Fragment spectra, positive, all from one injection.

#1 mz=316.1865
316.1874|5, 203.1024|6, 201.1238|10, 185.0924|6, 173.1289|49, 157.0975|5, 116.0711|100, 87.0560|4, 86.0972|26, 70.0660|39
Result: Fragment formulas: 173.1289 C8H17N2O2+, 116.0711 C5H10NO2+, 70.0660 C4H8N+. [M+H]+ of C14H25N3O5; a weak lead is Ser-Leu-Pro, CC(C)CC(NC(=O)C(N)CO)C(=O)N1CCCC1C(=O)O or something close to it. Class: Carboxylic acids and derivatives. Estimated probability 0.51. RT = 1.2 min.
Possible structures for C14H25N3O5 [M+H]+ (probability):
Ser-Leu-Pro, CC(C)CC(NC(=O)C(N)CO)C(=O)N1CCCC1C(=O)O (8%)
Ser-Ile-Pro, CCC(C)C(NC(=O)C(N)CO)C(=O)N1CCCC1C(=O)O (4%)
none of these (88%)

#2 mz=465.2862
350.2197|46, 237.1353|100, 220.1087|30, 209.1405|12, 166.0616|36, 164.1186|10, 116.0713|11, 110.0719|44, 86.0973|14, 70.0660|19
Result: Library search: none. No formula scored well. Low-mass fragments fit 116.0713 C5H10NO2+, 110.0719 C5H8N3+, 86.0973 C5H12N+. Often a marker: 110.0719 (histidine immonium); isomers are possible. RT = 2.9 min

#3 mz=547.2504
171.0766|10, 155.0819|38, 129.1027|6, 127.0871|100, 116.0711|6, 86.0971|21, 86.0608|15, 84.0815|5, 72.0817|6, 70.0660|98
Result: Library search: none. No formula scored well. Low-mass fragments fit 155.0819 C7H11N2O2+, 127.0871 C6H11N2O+, 70.0660 C4H8N+. Often a marker: 70.0660 (proline immonium); isomers are possible. RT = 3.0 min

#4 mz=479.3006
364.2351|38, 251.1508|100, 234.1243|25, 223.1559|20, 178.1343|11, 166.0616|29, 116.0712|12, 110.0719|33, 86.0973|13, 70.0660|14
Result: Peaks explained: 364.2351 C18H30N5O3+, 251.1508 C12H19N4O2+, 110.0719 C5H8N3+. Ion C23H39N6O5+, likely [M+H]+ of C23H38N6O5; structure open. Class: Polypeptides. Estimated probability 0.86. RT = 3.8 min.
Possible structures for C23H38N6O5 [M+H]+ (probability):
CC(C)CC(NC(=O)C1CCCN1C(=O)C(CC(C)C)NC(=O)C(N)Cc1cnc[nH]1)C(=O)O (in silico) (11%)
none of these (89%)

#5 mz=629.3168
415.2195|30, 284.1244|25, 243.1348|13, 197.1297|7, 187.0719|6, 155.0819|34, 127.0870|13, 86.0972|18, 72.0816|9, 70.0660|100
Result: Fragment formulas: 284.1244 C12H18N3O5+, 243.1348 C11H19N2O4+, 155.0819 C7H11N2O2+, 127.0870 C6H11N2O+, 86.0972 C5H12N+, 70.0660 C4H8N+. Ion C27H45N6O11+, likely [M+H]+ of C27H44N6O11; structure open. Estimated probability 0.77. RT = 4.5 min

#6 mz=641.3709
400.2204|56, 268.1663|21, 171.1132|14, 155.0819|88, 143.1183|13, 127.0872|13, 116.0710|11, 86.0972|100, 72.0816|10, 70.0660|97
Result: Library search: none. No formula scored well. Low-mass fragments fit 171.1132 C8H15N2O2+, 155.0819 C7H11N2O2+, 86.0972 C5H12N+. Often a marker: 86.0972 (leucine or isoleucine immonium); isomers are possible. RT = 4.6 min

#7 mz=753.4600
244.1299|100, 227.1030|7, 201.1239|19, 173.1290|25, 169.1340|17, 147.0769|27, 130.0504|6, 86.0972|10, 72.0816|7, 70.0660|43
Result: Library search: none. No formula scored well. Low-mass fragments fit 173.1290 C8H17N2O2+, 169.1340 C9H17N2O+, 147.0769 C5H11N2O3+. RT = 4.7 min

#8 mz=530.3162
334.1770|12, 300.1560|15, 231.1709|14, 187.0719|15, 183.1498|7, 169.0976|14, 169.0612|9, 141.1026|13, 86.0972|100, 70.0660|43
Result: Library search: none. No formula scored well. Low-mass fragments fit 169.0976 C8H13N2O2+, 86.0972 C5H12N+, 70.0660 C4H8N+. Often a marker: 86.0972 (leucine or isoleucine immonium), 70.0660 (proline immonium); isomers are possible. RT = 4.7 min

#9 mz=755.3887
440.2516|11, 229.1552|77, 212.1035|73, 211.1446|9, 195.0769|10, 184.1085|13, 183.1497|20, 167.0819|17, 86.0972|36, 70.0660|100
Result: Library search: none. No formula scored well. Low-mass fragments fit 167.0819 C8H11N2O2+, 86.0972 C5H12N+, 70.0660 C4H8N+. Often a marker: 86.0972 (leucine or isoleucine immonium), 70.0660 (proline immonium); isomers are possible. RT = 4.7 min

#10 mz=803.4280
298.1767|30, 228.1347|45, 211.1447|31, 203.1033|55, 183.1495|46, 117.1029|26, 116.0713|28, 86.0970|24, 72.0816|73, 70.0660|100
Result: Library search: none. No formula scored well. Low-mass fragments fit 116.0713 C5H10NO2+, 72.0816 C4H10N+, 70.0660 C4H8N+. Often a marker: 70.0660 (proline immonium); isomers are possible. RT = 4.7 min

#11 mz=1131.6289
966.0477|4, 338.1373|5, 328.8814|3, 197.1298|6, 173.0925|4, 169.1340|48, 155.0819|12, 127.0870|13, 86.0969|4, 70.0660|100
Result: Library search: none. No formula scored well. Low-mass fragments fit 169.1340 C9H17N2O+, 155.0819 C7H11N2O2+, 127.0870 C6H11N2O+. RT = 5.2 min

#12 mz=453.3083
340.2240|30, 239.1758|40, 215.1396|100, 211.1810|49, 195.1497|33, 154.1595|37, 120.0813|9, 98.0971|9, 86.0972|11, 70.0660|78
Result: Peaks explained: 215.1396 C10H19N2O3+, 70.0660 C4H8N+. Ion C23H41N4O5+, likely [M+H]+ of C23H40N4O5; structure open. Estimated probability 0.72. RT = 5.2 min

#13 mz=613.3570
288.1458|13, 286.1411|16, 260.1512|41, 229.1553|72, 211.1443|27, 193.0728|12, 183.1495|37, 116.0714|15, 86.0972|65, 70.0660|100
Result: Tentative composition C28H49N6O9+. This spectrum alone may not be enough to confirm it. Estimated probability 0.60. RT = 5.7 min

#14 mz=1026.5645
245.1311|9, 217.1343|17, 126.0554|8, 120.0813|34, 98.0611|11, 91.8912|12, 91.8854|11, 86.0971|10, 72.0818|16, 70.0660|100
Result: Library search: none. No formula scored well. Low-mass fragments fit 126.0554 C6H8NO2+, 120.0813 C8H10N+, 86.0971 C5H12N+. Often a marker: 120.0813 (phenylalanine immonium); isomers are possible. RT = 6.0 min

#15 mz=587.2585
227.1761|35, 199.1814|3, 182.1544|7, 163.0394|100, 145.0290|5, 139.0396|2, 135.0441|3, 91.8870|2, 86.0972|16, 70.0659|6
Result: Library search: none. No formula scored well. Low-mass fragments fit 86.0972 C5H12N+, 70.0659 C4H8N+. Often a marker: 86.0972 (leucine or isoleucine immonium); isomers are possible. RT = 6.3 min

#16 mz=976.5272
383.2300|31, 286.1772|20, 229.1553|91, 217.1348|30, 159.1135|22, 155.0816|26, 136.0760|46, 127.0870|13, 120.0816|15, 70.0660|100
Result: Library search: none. No formula scored well. Low-mass fragments fit 159.1135 C7H15N2O2+, 136.0760 C8H10NO+, 120.0816 C8H10N+. Often a marker: 136.0760 (tyrosine immonium), 120.0816 (phenylalanine immonium); isomers are possible. RT = 6.3 min

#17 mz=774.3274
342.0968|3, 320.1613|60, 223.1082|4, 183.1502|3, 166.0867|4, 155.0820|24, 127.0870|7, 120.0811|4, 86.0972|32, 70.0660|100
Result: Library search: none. No formula scored well. Low-mass fragments fit 155.0820 C7H11N2O2+, 127.0870 C6H11N2O+, 86.0972 C5H12N+. Often a marker: 86.0972 (leucine or isoleucine immonium); isomers are possible. RT = 6.4 min

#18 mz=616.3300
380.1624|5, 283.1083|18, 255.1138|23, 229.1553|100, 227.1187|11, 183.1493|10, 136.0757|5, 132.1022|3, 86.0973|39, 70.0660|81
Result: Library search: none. No formula scored well. Low-mass fragments fit 86.0973 C5H12N+, 70.0660 C4H8N+. Often a marker: 86.0973 (leucine or isoleucine immonium), 70.0660 (proline immonium); isomers are possible. RT = 6.8 min

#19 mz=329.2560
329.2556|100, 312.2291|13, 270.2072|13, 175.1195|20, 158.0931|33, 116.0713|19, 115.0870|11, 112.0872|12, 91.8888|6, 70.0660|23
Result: Fragment formulas: 158.0931 C6H12N3O2+, 70.0660 C4H8N+. [M+H]+ of C16H32N4O3; a weak lead is C10:0 N-Acyl Arginine, CCCCCCCCCC(=O)NC(CCCNC(=N)N)C(=O)O or something close to it. This structure is predicted, not taken from a compound database. Class: Carboxylic acids and derivatives. Estimated probability 0.78. RT = 6.9 min.
Possible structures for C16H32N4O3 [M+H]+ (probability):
C10:0 N-Acyl Arginine, CCCCCCCCCC(=O)NC(CCCNC(=N)N)C(=O)O (in silico) (78%)
none of these (22%)

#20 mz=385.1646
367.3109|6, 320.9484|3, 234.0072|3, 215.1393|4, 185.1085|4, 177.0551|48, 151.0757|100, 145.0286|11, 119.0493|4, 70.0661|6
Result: Peaks explained: 177.0551 C10H9O3+, 151.0757 C9H11O2+, 145.0286 C9H5O2+, 119.0493 C8H7O+. Ion C22H25O6+, likely [M+H]+ of C22H24O6; structure open. Estimated probability 0.71. RT = 10.4 min

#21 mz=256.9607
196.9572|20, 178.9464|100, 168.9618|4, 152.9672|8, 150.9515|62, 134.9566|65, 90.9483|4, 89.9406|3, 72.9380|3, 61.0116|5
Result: Reads as inorganic or metal-containing ion. Estimated probability 0.80. RT = 15.0 min

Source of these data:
Species: Bacteroides vulgatus
MS platform: Q Exactive
Sample: extract: methanol-water 1:1; method: C18 reverse phase, positive ESI, Q Exactive; time: 18 h; treatment: chemical mixture added; strain: ATCC 8482
Project: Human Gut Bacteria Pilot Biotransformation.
